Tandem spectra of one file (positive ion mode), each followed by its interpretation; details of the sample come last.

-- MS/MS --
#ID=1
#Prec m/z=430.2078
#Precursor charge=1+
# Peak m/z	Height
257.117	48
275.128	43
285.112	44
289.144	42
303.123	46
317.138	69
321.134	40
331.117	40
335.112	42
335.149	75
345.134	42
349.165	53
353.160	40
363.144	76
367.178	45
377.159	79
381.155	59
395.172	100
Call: Likely formula C20H28O9 ([M+NH4]+, ion C20H32NO9+). RT = 383 s

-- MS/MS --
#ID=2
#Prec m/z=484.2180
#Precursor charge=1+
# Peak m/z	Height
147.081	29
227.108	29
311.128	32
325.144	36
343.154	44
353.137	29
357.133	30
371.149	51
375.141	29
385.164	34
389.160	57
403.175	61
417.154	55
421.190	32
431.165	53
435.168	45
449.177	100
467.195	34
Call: Ion formula C23H34NO10+; adduct and structure open. Estimated probability 1.00. RT = 384 s.
Annotated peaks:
  467.195: C23H31O10+
  435.168: C22H27O9+
  403.175: C22H27O7+
  389.160: C21H25O7+
  371.149: C21H23O6+
  227.108: C15H15O2+
  147.081: C10H11O+

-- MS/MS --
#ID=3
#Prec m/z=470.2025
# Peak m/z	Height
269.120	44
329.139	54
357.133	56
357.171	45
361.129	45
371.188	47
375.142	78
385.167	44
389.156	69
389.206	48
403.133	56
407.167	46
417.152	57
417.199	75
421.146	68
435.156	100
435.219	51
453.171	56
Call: Likely formula C22H28O10 ([M+NH4]+, ion C22H32NO10+). RT = 384 s

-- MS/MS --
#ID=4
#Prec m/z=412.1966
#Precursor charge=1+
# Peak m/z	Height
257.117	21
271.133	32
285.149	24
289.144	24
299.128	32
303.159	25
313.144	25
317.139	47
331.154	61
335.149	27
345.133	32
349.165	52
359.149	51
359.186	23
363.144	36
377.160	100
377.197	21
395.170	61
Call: Likely formula C20H26O8 ([M+NH4]+, ion C20H30NO8+). RT = 385 s

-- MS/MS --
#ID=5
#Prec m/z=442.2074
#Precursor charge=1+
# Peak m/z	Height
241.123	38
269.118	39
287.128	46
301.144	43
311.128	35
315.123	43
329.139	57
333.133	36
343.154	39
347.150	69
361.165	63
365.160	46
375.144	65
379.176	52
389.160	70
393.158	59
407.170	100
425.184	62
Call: Likely formula C21H28O9 ([M+NH4]+, ion C21H32NO9+). RT = 386 s

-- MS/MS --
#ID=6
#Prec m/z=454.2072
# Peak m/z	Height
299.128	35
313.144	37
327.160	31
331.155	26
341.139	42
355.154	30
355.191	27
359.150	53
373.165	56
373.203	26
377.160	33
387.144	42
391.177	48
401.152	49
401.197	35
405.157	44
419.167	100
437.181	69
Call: Likely formula C22H28O9 ([M+NH4]+, ion C22H32NO9+). Estimated probability 0.98. RT = 387 s.
Annotated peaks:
  437.181: C22H29O9+
  405.157: C21H25O8+
  391.177: C21H27O7+
  387.144: C21H23O7+
  377.160: C20H25O7+
  359.150: C20H23O6+
  341.139: C20H21O5+
  331.155: C19H23O5+
  327.160: C20H23O4+
  313.144: C19H21O4+

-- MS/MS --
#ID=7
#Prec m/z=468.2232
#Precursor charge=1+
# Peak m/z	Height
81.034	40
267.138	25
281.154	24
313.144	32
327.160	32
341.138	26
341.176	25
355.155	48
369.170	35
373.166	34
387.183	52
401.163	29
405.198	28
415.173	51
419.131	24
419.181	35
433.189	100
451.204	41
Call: Likely formula C23H30O9 ([M+NH4]+, ion C23H34NO9+). RT = 387 s

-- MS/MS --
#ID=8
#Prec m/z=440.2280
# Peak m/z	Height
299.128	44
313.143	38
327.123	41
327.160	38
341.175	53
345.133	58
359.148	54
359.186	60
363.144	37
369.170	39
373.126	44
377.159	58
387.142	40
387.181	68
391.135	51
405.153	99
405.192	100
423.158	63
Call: Likely formula C22H30O8 ([M+NH4]+, ion C22H34NO8+). RT = 388 s

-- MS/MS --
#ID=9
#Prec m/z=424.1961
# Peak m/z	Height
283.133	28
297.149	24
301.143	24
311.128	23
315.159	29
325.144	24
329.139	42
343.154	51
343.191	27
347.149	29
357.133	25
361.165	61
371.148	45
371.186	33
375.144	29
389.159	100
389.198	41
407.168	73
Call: Likely formula C21H26O8 ([M+NH4]+, ion C21H30NO8+). RT = 389 s

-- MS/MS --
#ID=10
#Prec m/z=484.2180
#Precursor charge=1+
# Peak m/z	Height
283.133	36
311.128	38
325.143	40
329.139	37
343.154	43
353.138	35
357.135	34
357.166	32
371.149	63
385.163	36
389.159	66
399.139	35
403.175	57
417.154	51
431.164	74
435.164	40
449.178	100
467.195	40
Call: Likely formula C23H30O10 ([M+NH4]+, ion C23H34NO10+). RT = 389 s

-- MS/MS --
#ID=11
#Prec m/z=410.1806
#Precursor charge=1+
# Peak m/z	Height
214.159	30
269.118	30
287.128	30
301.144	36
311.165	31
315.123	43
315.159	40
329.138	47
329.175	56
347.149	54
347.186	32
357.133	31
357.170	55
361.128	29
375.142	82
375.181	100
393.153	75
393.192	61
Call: Ion formula C20H28NO8+; adduct and structure open. A better scan would help confirm this. RT = 390 s

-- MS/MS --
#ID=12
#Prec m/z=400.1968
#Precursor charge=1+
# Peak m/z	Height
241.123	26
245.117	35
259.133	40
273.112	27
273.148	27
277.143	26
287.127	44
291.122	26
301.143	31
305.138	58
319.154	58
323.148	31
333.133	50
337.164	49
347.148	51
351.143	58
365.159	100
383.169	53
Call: Ion formula C19H30NO8+; adduct and structure open. A better scan would help confirm this. RT = 391 s

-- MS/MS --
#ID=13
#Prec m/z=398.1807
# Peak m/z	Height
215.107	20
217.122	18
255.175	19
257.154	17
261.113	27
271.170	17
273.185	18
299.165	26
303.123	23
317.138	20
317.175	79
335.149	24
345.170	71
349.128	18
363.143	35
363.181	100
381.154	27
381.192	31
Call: Likely formula C19H24O8 ([M+NH4]+, ion C19H28NO8+). RT = 391 s

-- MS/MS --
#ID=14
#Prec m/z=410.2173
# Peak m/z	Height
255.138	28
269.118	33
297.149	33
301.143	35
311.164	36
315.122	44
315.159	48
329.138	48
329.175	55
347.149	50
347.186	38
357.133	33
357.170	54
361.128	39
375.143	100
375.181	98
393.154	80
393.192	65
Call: Likely formula C21H28O7 ([M+NH4]+, ion C21H32NO7+). RT = 391 s

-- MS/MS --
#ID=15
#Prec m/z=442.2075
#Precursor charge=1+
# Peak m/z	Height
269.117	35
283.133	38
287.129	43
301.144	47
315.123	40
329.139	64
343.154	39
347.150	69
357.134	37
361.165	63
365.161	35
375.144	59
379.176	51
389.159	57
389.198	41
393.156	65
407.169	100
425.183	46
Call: Likely formula C21H28O9 ([M+NH4]+, ion C21H32NO9+). Estimated probability 0.97. RT = 392 s.
Annotated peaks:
  425.183: C21H29O9+
  393.156: C20H25O8+
  379.176: C20H27O7+
  375.144: C20H23O7+
  365.161: C19H25O7+
  361.165: C20H25O6+
  357.134: C20H21O6+
  347.150: C19H23O6+
  329.139: C19H21O5+
  301.144: C18H21O4+
  283.133: C18H19O3+

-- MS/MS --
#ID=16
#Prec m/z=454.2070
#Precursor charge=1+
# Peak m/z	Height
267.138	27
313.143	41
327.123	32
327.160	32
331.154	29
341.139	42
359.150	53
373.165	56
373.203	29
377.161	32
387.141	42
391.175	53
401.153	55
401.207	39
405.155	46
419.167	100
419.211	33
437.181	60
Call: Ion formula C22H32NO9+; adduct and structure open. RT = 393 s

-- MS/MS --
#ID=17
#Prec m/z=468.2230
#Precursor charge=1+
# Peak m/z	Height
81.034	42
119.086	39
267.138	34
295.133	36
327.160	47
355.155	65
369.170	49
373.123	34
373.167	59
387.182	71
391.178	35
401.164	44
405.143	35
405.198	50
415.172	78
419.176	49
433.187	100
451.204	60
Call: Likely formula C23H30O9 ([M+NH4]+, ion C23H34NO9+). RT = 393 s

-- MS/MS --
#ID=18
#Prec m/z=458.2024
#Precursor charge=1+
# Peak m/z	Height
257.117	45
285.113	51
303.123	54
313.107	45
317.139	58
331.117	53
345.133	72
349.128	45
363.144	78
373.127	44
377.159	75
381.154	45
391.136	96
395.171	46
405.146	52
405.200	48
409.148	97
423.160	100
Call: Ion formula probably C21H32NO10+. This ion alone may not settle the call. RT = 393 s

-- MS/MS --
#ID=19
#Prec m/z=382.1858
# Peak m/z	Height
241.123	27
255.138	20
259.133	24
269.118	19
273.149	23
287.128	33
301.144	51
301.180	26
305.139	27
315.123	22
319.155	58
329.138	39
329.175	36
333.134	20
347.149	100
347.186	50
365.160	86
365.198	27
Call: Likely formula C19H24O7 ([M+NH4]+, ion C19H28NO7+). Estimated probability 0.95. RT = 394 s.
Annotated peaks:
  365.160: C19H25O7+
  333.134: C18H21O6+
  319.155: C18H23O5+
  315.123: C18H19O5+
  305.139: C17H21O5+
  301.144: C18H21O4+
  287.128: C17H19O4+
  273.149: C17H21O3+
  269.118: C17H17O3+
  259.133: C16H19O3+
  255.138: C17H19O2+
  241.123: C16H17O2+

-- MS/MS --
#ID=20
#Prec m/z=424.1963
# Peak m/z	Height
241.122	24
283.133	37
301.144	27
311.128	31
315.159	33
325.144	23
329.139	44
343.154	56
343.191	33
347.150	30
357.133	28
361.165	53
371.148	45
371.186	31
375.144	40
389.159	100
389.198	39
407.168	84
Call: Likely formula C21H26O8 ([M+NH4]+, ion C21H30NO8+). RT = 395 s

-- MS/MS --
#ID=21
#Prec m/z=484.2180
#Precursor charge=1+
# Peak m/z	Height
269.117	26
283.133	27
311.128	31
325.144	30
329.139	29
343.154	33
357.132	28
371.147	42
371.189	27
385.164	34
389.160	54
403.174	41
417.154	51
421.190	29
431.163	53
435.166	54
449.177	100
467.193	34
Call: Ion formula C23H34NO10+; adduct and structure open. A better scan would help confirm this. RT = 396 s

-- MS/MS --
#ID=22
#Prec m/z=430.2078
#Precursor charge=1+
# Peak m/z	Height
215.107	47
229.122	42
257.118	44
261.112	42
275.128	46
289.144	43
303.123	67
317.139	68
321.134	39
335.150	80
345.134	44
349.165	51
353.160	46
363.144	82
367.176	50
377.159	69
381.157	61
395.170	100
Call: Likely formula C20H28O9 ([M+NH4]+, ion C20H32NO9+). Estimated probability 0.96. RT = 396 s.
Annotated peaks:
  367.176: C19H27O7+
  363.144: C19H23O7+
  353.160: C18H25O7+
  349.165: C19H25O6+
  345.134: C19H21O6+
  335.150: C18H23O6+
  321.134: C17H21O6+
  317.139: C18H21O5+
  303.123: C17H19O5+
  289.144: C17H21O4+
  229.122: C15H17O2+
  215.107: C14H15O2+

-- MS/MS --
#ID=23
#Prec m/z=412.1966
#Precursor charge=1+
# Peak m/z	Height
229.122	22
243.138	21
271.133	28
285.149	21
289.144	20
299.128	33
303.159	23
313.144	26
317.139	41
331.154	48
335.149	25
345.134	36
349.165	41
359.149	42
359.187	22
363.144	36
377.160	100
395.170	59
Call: Likely formula C20H26O8 ([M+NH4]+, ion C20H30NO8+). RT = 397 s

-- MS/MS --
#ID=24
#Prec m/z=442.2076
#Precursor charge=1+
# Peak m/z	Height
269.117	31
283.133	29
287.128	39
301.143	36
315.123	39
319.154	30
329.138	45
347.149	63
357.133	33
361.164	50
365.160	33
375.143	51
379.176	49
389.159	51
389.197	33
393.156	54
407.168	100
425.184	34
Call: Likely formula C21H28O9 ([M+NH4]+, ion C21H32NO9+). RT = 398 s

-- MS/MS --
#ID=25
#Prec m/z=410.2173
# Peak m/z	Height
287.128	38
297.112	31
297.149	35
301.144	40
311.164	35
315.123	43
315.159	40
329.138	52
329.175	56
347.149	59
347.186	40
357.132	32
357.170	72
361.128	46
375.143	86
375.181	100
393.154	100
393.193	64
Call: Likely formula C21H28O7 ([M+NH4]+, ion C21H32NO7+). RT = 399 s

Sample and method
Source given for the study: environmental samples
Acquired on: Q Exactive
Preparation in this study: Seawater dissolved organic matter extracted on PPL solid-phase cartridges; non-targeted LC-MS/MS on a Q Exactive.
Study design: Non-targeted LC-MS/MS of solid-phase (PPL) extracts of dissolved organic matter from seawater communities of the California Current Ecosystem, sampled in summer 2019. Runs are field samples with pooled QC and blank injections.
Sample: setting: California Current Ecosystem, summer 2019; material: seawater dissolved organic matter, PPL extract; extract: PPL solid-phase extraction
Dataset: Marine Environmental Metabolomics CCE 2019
